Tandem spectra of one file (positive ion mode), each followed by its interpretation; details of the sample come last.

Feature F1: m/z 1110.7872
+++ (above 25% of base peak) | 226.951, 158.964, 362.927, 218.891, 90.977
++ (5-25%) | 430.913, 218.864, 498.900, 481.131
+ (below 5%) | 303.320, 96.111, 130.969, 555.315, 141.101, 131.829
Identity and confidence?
Likely salt cluster ion: C16H12O28F6Na15+. RT 456 s.

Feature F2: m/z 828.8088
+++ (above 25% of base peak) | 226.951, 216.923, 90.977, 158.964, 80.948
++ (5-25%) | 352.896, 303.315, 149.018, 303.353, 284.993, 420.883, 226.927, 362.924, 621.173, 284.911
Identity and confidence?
Likely salt cluster ion: C11H11O22ClNa13+. RT 457 s.

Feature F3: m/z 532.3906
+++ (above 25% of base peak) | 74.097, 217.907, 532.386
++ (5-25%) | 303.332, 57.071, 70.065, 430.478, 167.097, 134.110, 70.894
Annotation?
By mass alone: 74.097 C4H12N+, 70.065 C4H8N+. RT 459 s.

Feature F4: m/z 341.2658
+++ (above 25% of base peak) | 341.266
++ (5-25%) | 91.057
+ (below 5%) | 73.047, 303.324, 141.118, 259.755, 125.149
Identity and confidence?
Composition C18H38NaO4+; not identified further. Another ion of the same compound would help confirm this. RT 456 s.

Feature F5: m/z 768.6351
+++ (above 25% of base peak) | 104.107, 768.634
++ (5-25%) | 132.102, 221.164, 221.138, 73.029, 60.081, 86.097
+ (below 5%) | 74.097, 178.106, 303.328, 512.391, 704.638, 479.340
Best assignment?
Ion formula probably C45H86NO8+. RT 454 s.

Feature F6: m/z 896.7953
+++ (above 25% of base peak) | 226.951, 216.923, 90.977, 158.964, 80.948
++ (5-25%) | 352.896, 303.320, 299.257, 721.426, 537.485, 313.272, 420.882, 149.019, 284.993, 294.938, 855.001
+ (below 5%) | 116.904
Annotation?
Likely salt cluster ion: C12H12O24ClNa14+. RT 459 s.

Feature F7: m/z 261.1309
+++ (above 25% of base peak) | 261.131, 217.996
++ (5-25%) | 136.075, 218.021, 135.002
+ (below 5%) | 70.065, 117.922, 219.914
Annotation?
By mass alone: 136.075 C8H10NO+, 70.065 C4H8N+. RT 454 s.

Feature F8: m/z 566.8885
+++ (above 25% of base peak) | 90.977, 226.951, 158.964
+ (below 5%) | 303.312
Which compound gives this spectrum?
Likely inorganic or metal-containing ion. RT 459 s.

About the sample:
Species: Bacillus subtilis
Mass spectrometer: Q Exactive HF
Preparation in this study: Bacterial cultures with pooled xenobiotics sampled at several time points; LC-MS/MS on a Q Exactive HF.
Study design: Bacillus subtilis and Escherichia coli cultures were exposed to a pool of four xenobiotics (sulfamethoxazole, sulfadimethoxine, cyproconazole, asulam) to look for biotransformation products. Samples were taken over a time course, with a control run at each time point.
Time: time point 1
Method: Q Exactive HF
Title: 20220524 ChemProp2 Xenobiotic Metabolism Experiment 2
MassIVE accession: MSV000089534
